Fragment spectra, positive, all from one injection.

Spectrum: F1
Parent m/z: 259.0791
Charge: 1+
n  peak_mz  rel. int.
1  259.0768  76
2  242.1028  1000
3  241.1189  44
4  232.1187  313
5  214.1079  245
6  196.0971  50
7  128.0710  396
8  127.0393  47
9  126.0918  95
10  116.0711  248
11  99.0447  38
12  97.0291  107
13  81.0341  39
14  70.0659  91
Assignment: Small ions: 128.0710 C6H10NO2+, 116.0711 C5H10NO2+, 97.0291 C5H5O2+, 70.0659 C4H8N+. No confident formula. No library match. It comes off at 116 s.

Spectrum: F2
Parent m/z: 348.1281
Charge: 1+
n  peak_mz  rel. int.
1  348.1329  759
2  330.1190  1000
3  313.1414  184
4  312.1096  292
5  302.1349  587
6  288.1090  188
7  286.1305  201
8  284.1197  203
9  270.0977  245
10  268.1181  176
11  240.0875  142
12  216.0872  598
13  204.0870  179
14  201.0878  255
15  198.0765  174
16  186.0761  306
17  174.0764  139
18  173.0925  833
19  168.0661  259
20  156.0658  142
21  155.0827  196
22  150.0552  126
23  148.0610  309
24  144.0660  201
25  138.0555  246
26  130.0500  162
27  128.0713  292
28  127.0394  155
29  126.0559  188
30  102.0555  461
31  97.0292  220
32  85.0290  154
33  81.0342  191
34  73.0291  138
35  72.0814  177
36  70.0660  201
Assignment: Precursor loses H2O to 330.1190, 2 H2O to 312.1096, C5H8O4 to 216.0872, C6H10O5 to 186.0761. Small ions: 173.0925 C7H13N2O3+, 168.0661 C8H10NO3+, 156.0658 C7H10NO3+, 155.0827 C7H11N2O2+, 148.0610 C5H10NO4+, 144.0660 C6H10NO3+, 138.0555 C7H8NO2+, 130.0500 C5H8NO3+, 128.0713 C6H10NO2+, 127.0394 C6H7O3+, 126.0559 C6H8NO2+, 102.0555 C4H8NO2+, 97.0292 C5H5O2+, 85.0290 C4H5O2+, 81.0342 C5H5O+, 73.0291 C3H5O2+, 72.0814 C4H10N+, 70.0660 C4H8N+. No confident formula. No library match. It comes off at 115 s.

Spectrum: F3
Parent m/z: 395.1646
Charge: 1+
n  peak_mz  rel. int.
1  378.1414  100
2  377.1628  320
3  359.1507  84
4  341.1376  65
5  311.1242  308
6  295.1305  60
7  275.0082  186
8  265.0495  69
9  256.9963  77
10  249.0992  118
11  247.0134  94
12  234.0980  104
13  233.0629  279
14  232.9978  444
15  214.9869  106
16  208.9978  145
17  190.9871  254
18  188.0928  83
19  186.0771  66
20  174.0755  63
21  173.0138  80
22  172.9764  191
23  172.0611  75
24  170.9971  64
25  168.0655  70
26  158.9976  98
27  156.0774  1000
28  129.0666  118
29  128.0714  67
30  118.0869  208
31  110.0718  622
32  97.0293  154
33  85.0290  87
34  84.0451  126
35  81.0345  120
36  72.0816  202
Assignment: Ion formula probably C15H27N2O10+. This scan alone may not settle the call. It comes off at 116 s.

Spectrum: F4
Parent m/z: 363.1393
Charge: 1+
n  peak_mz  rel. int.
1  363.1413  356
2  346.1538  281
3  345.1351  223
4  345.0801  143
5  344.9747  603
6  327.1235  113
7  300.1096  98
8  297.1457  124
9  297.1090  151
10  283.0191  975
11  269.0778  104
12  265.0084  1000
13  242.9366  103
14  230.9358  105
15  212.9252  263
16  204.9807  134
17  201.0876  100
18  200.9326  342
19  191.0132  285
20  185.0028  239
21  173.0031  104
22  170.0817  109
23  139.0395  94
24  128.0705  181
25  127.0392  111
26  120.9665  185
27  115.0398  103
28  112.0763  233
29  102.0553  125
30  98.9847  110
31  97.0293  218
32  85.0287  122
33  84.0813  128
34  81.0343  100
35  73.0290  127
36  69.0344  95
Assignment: Composition C14H23N2O9+; not identified further. This ion alone may not settle the call. It comes off at 115 s.

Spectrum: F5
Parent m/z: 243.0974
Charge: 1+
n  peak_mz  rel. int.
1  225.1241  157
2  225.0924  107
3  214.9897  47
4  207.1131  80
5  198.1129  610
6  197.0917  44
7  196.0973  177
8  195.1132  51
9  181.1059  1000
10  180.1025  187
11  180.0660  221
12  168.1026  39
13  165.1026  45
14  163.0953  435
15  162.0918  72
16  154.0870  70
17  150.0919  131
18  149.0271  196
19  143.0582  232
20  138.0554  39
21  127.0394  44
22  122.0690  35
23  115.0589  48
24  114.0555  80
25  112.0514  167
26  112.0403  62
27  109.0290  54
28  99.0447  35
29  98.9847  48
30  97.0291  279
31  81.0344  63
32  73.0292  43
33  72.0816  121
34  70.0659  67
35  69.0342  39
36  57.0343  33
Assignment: Small ions: 154.0870 C8H12NO2+, 114.0555 C5H8NO2+, 112.0514 C4H6N3O+, 112.0403 C5H6NO2+, 109.0290 C6H5O2+, 97.0291 C5H5O2+, 81.0344 C5H5O+, 72.0816 C4H10N+, 70.0659 C4H8N+. No confident formula. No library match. It comes off at 117 s.

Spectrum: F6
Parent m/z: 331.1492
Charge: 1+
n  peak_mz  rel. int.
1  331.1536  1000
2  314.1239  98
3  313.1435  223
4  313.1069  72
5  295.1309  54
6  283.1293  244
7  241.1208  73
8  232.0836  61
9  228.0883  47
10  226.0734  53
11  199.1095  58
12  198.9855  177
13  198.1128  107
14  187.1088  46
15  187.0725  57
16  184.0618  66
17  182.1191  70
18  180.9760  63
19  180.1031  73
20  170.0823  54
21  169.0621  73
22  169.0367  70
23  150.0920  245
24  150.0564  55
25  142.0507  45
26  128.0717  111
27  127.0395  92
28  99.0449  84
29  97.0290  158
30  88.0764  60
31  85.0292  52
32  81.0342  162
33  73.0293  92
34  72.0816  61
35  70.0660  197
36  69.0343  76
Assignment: Precursor loses NH3 to 314.1239, C8H13NO5 to 128.0717. Small ions: 170.0823 C8H12NO3+, 150.0920 C9H12NO+, 142.0507 C6H8NO3+, 128.0717 C6H10NO2+, 127.0395 C6H7O3+, 99.0449 C5H7O2+, 97.0290 C5H5O2+, 88.0764 C4H10NO+, 85.0292 C4H5O2+, 81.0342 C5H5O+, 73.0293 C3H5O2+, 72.0816 C4H10N+, 70.0660 C4H8N+, 69.0343 C4H5O+. No confident formula. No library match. It comes off at 116 s.

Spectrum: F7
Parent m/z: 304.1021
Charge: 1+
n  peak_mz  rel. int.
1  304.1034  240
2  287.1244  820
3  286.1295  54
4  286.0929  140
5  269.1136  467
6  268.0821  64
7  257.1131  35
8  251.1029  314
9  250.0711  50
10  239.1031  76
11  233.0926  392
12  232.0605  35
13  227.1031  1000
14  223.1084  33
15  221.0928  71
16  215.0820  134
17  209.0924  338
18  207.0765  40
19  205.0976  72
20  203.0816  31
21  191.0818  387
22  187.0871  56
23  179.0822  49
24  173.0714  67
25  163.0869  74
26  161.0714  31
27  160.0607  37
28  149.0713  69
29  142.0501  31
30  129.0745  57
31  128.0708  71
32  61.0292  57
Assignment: Precursor loses H2O to 286.0929. Small ions: 128.0708 C6H10NO2+, 61.0292 C2H5O2+. No confident formula. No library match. It comes off at 116 s.

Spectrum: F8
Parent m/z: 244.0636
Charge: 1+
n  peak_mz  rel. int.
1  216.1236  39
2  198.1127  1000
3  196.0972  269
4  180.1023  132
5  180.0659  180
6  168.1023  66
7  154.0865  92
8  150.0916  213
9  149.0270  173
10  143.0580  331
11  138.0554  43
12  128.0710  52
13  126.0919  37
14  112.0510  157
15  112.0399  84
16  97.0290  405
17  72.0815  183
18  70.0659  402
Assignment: Small ions: 154.0865 C8H12NO2+, 150.0916 C9H12NO+, 128.0710 C6H10NO2+, 112.0399 C5H6NO2+, 97.0290 C5H5O2+, 72.0815 C4H10N+, 70.0659 C4H8N+. No confident formula. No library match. It comes off at 115 s.

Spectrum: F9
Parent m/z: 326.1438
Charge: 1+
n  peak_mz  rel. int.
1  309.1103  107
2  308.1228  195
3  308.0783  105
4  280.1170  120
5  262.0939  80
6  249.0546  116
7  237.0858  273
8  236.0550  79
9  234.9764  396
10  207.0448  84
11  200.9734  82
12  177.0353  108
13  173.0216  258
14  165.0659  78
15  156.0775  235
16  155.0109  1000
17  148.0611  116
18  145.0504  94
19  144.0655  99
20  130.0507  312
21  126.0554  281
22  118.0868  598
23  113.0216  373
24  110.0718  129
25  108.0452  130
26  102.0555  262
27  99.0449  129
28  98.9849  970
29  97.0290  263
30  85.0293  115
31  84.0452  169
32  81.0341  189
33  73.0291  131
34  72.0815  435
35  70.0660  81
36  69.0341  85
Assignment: Ion formula probably C12H24NO9+. This ion alone may not settle the call. It comes off at 114 s.

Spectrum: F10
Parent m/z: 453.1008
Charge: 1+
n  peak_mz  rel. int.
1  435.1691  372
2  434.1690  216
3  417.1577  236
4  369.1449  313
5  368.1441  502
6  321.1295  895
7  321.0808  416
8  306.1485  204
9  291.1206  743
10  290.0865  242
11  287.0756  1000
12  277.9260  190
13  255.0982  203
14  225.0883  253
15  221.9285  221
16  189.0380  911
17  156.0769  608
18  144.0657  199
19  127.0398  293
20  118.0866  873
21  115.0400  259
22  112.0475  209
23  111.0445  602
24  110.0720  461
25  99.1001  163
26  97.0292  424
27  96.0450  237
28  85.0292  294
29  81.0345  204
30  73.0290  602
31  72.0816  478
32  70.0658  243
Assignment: Small ions: 156.0769 C6H10N3O2+, 144.0657 C6H10NO3+, 127.0398 C6H7O3+, 118.0866 C5H12NO2+, 115.0400 C5H7O3+, 111.0445 C6H7O2+, 110.0720 C5H8N3+, 97.0292 C5H5O2+, 96.0450 C5H6NO+, 85.0292 C4H5O2+, 73.0290 C3H5O2+, 72.0816 C4H10N+, 70.0658 C4H8N+. No confident formula. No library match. It comes off at 117 s.

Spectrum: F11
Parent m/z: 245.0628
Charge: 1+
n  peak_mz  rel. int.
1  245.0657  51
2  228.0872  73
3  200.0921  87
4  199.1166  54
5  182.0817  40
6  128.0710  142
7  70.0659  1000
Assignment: No confident formula. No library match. It comes off at 115 s.

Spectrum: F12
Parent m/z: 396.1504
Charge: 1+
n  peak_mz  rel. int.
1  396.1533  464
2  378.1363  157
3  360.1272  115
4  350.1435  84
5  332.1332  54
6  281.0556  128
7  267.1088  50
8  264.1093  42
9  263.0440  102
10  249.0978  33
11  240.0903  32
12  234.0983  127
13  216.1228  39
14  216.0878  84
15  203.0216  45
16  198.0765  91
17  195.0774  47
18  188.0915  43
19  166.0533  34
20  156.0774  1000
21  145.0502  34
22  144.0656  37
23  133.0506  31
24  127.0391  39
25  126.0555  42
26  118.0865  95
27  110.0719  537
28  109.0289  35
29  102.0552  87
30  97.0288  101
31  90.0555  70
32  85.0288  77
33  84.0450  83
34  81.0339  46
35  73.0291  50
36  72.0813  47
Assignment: Precursor loses C6H10O5 to 234.0983. Small ions: 156.0774 C6H10N3O2+, 118.0865 C5H12NO2+, 110.0719 C5H8N3+, 102.0552 C4H8NO2+, 97.0288 C5H5O2+, 90.0555 C3H8NO2+, 85.0288 C4H5O2+, 84.0450 C4H6NO+, 73.0291 C3H5O2+. No confident formula. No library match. It comes off at 117 s.

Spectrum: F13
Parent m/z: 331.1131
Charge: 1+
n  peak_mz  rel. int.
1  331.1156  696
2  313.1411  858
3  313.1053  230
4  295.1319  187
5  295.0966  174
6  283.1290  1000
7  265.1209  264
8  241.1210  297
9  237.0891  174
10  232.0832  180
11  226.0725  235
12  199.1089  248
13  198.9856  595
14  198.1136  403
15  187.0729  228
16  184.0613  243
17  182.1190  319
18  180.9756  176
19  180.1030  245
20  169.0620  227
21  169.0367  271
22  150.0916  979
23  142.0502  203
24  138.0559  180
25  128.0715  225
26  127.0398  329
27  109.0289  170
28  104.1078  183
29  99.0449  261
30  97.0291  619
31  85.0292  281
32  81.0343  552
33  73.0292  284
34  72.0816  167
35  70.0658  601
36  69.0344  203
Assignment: Precursor loses H2O to 313.1053, C6H10O5 to 169.0620. Small ions: 169.0620 C7H9N2O3+, 150.0916 C9H12NO+, 142.0502 C6H8NO3+, 138.0559 C7H8NO2+, 128.0715 C6H10NO2+, 127.0398 C6H7O3+, 109.0289 C6H5O2+, 104.1078 C5H14NO+, 99.0449 C5H7O2+, 97.0291 C5H5O2+, 85.0292 C4H5O2+, 81.0343 C5H5O+, 73.0292 C3H5O2+, 72.0816 C4H10N+, 70.0658 C4H8N+, 69.0344 C4H5O+. No confident formula. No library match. It comes off at 117 s.

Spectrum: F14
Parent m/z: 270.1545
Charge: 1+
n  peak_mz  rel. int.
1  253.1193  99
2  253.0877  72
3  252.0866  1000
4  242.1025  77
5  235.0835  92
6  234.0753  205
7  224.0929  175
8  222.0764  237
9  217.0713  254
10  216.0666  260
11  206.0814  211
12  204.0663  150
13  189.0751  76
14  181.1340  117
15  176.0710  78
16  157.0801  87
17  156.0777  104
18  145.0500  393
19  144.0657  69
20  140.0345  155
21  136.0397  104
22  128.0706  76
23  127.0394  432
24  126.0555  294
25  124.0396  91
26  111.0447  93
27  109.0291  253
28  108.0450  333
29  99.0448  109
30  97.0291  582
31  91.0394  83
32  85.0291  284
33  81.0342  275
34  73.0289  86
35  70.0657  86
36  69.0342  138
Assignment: Small ions: 126.0555 C6H8NO2+, 124.0396 C6H6NO2+, 111.0447 C6H7O2+, 109.0291 C6H5O2+, 108.0450 C6H6NO+, 99.0448 C5H7O2+, 97.0291 C5H5O2+, 91.0394 C3H7O3+, 85.0291 C4H5O2+, 81.0342 C5H5O+, 73.0289 C3H5O2+, 70.0657 C4H8N+, 69.0342 C4H5O+. No confident formula. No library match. It comes off at 117 s.

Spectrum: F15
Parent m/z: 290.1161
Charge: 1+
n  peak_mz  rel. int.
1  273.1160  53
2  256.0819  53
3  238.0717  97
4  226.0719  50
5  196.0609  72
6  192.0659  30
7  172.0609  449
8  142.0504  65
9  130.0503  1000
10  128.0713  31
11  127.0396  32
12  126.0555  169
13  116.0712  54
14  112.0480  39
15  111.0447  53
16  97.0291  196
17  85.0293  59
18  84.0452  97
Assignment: Small ions: 142.0504 C6H8NO3+, 130.0503 C5H8NO3+, 126.0555 C6H8NO2+, 116.0712 C5H10NO2+, 111.0447 C6H7O2+, 97.0291 C5H5O2+, 85.0293 C4H5O2+, 84.0452 C4H6NO+. Candidate ion formulas, none certain: C11H20N3O4S+ (score 0.10, explains 81%). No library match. It comes off at 114 s.

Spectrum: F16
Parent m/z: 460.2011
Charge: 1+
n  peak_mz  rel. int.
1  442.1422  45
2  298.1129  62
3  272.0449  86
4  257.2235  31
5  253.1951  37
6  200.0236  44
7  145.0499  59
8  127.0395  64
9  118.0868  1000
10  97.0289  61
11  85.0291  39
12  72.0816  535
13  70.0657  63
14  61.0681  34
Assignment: Small ions: 127.0395 C6H7O3+, 118.0868 C5H12NO2+, 97.0289 C5H5O2+, 72.0816 C4H10N+, 70.0657 C4H8N+. No confident formula. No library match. It comes off at 116 s.

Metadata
Source given for the study: cereal vinegar sediment (food)
MS platform: Q Exactive HF-X
Run details: extract: 80% methanol; method: positive mode, HSS T3, Q Exactive HF-X; material: cereal vinegar sediment
Study: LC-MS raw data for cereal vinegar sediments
Tags: cereal vinegar sediment, LC-MS
Repository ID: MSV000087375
